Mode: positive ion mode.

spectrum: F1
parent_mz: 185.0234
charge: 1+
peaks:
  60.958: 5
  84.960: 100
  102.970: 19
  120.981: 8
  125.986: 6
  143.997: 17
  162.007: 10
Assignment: Probably not a sample metabolite as such: calcium adduct ion, CaC5H9N2O3+. Eluted at 4.7 min.

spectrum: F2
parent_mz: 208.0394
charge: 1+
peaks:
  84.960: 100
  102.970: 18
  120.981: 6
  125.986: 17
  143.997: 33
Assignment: Probably not a sample metabolite as such: calcium adduct ion, CaC7H10N3O2+. Eluted at 4.4 min.

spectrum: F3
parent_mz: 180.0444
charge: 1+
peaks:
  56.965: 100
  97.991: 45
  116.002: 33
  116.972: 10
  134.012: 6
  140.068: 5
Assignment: Probably not a sample metabolite as such: calcium adduct ion, CaC6H10N3O+. Eluted at 4.7 min.

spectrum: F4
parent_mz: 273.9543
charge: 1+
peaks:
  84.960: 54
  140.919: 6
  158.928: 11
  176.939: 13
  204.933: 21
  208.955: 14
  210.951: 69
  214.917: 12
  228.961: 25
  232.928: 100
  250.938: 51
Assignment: Reads as inorganic or metal-containing ion. Eluted at 4.8 min.

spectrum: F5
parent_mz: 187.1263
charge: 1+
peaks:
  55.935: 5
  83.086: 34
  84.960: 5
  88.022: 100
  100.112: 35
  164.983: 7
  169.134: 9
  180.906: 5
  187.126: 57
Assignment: C9H19N2S+; most likely C9H18N2S as [M+H]+. No structure assigned. Eluted at 4.5 min.
Annotated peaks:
83.086: C6H11+
88.022: C3H6NS+ (C6H13N lost)
100.112: C6H14N+ (C3H5NS lost)
187.126: precursor
Ranked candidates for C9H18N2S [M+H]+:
1-ethyl-3-(2-propylcyclopropyl)thiourea, CCCC1CC1NC(=S)NCC (0.09)
3-butyl-2,3,6,7-tetrahydro-1,4-thiazepin-5-amine, CCCCC1CSCCC(N)=N1 (0.05)
none of these (0.86)

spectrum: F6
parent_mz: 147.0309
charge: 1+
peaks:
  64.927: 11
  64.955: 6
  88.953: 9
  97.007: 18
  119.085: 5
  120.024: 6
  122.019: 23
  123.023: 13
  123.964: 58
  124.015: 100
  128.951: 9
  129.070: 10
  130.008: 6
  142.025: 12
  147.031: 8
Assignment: No confident match or formula. Eluted at 4.5 min.

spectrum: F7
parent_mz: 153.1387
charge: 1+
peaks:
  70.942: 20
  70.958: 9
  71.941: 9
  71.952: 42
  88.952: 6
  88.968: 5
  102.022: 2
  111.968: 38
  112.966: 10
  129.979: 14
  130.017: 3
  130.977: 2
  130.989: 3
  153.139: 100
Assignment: Best ion formula, uncertain: C9H17N2+. Another ion of the same compound would help confirm this. Much of the strong signal is not assigned to this ion. Eluted at 4.5 min.

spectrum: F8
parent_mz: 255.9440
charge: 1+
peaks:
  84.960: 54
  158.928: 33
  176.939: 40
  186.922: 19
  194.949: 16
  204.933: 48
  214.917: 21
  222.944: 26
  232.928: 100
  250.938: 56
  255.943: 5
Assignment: Reads as inorganic or metal-containing ion. Eluted at 4.5 min.

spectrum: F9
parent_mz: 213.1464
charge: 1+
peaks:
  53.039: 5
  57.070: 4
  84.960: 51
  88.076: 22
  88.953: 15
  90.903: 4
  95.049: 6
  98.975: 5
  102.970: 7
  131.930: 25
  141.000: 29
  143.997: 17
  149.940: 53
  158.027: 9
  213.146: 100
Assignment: Unassigned. Eluted at 4.5 min.

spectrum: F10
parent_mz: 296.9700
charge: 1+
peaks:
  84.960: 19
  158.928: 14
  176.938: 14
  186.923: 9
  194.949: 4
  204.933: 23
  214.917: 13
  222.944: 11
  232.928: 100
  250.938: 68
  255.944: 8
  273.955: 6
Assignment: Reads as inorganic or metal-containing ion. Eluted at 4.8 min.

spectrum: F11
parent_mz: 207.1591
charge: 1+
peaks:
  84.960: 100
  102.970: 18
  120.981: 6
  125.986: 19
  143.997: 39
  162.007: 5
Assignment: Best ion formula, uncertain: C10H23O4+. This spectrum alone may not be enough to confirm it. Much of the strong signal is not assigned to this ion. Eluted at 4.5 min.

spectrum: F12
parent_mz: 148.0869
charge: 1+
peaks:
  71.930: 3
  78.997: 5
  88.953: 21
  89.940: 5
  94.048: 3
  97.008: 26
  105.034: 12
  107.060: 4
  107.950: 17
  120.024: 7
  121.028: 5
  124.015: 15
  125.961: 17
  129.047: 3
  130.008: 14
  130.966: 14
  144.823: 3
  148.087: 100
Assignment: Best ion formula, uncertain: C8H10N3+. Another ion of the same compound would help confirm this. Much of the strong signal is not assigned to this ion. Eluted at 4.7 min.

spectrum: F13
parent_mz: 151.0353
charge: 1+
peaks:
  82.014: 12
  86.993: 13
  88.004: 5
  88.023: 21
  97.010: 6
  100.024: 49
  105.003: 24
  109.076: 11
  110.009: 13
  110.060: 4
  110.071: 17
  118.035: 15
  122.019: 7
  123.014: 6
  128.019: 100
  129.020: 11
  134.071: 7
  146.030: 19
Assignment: Probably not a sample metabolite as such: magnesium adduct ion, MgC5H7N2O2+. Eluted at 4.8 min.

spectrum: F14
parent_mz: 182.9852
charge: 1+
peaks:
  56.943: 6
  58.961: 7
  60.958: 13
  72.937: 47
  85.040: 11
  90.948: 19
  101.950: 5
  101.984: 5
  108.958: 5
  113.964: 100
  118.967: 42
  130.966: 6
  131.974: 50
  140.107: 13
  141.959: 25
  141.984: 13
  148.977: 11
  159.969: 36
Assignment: Reads as inorganic or metal-containing ion. Eluted at 4.8 min.

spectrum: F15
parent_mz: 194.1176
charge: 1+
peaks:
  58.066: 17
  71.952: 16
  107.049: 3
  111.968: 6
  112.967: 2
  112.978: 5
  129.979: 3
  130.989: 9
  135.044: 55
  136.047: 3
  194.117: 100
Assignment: C11H16NO2+; most likely C11H16NO2 as [M]+. No structure assigned. Eluted at 4.6 min.
Annotated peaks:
58.066: C3H8N+
107.049: C7H7O+ (C4H9NO lost)
135.044: C8H7O2+ (C3H9N lost)
194.117: precursor
Ranked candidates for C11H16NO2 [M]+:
(4-carboxyphenyl)methyl-trimethylazanium, C[N+](C)(C)Cc1ccc(C(=O)O)cc1 (0.48)
(3-carboxyphenyl)methyl-trimethylazanium, C[N+](C)(C)Cc1cccc(C(=O)O)c1 (0.03)
none of these (0.49)

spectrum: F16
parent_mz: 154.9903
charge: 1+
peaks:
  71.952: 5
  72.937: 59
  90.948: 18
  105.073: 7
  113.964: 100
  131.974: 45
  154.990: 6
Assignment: Reads as inorganic or metal-containing ion. Eluted at 4.8 min.

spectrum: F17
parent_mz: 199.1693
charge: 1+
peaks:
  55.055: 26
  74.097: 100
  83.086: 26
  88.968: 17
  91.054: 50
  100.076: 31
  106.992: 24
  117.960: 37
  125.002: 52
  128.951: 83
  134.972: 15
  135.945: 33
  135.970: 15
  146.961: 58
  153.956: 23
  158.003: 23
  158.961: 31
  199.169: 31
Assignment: C12H23O2+; most likely C12H22O2 as [M+H]+. No structure assigned. Much of the strong signal is not assigned to this ion. Eluted at 4.6 min.

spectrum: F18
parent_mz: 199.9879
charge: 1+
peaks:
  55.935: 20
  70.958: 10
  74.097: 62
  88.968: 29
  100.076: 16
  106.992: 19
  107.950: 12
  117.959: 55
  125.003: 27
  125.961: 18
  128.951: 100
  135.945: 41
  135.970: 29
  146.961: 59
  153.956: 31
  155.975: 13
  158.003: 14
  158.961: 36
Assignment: Reads as inorganic or metal-containing ion. Eluted at 4.8 min.

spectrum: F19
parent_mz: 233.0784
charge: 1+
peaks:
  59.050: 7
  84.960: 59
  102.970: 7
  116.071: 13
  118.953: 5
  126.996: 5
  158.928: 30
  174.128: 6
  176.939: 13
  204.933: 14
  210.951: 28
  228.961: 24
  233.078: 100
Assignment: Reads as inorganic or metal-containing ion. Eluted at 4.7 min.

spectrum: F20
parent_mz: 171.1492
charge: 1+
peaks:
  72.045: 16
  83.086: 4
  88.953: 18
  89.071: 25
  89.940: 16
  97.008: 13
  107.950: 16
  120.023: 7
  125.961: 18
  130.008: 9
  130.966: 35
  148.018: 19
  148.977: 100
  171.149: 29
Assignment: Best ion formula, uncertain: C9H19N2O+. Much of the strong signal is not assigned to this ion. Eluted at 4.6 min.

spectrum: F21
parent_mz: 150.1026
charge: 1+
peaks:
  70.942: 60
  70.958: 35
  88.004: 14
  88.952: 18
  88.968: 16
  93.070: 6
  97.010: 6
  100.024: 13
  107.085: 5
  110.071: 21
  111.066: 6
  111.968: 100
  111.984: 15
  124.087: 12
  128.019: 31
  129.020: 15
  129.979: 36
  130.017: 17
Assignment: No confident match or formula. Eluted at 4.8 min.

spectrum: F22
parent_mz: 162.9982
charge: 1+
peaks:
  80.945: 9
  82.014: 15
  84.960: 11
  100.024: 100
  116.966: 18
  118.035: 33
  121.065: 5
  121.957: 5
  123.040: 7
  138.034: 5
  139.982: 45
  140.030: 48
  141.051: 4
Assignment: Reads as inorganic or metal-containing ion. This scan alone may not settle the call. Eluted at 4.7 min.

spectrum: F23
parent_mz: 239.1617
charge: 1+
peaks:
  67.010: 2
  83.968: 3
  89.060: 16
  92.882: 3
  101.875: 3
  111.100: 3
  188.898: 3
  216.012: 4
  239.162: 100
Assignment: Best ion formula, uncertain: C12H24NaO3+. Another ion of the same compound would help confirm this. Eluted at 4.5 min.

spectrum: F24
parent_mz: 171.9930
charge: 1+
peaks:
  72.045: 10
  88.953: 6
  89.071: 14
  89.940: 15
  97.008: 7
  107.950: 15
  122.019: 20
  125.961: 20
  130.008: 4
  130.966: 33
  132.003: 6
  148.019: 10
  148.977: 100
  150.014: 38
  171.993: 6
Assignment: Reads as inorganic or metal-containing ion. Eluted at 4.5 min.

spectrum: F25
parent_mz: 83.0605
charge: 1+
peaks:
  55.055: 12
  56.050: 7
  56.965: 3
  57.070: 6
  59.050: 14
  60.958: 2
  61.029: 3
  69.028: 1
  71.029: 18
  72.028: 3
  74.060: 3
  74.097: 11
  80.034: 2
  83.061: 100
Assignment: Best ion formula, uncertain: C4H7N2+. Eluted at 4.8 min.

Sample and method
Source given for the study: food fermentation metagenome
Mass spectrometer: Q Exactive
Preparation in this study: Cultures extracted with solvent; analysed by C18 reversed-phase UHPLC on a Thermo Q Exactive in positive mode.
Method: C18 RP-UHPLC positive, Q Exactive
Dataset: cheese cultures - Jan 2018
